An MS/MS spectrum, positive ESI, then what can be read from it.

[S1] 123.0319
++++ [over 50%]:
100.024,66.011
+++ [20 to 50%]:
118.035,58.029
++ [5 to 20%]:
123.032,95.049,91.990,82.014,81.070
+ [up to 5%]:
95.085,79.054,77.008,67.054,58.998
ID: Best ion formula, uncertain: C3H8ClN2O+. Retention 7.8 min.
Peak formulas, by exact mass: 58.029: C2H4NO+ (loss of CH4ClN); 66.011: CH5ClN+ (loss of C2H3NO); 91.990: C2H3ClNO+ (loss of CH5N); 123.032: C3H8ClN2O+ precursor
Chance of each structure for C3H7ClN2O [M+H]+: 1-chloro-1,3-dimethylurea, CNC(=O)N(C)Cl, p=0.20; 1-(chloromethyl)-3-methylurea, CNC(=O)NCCl, p=0.04; not listed, p=0.76

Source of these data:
Species: Homo sapiens
Method: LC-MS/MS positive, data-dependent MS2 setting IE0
Material: plasma
Study: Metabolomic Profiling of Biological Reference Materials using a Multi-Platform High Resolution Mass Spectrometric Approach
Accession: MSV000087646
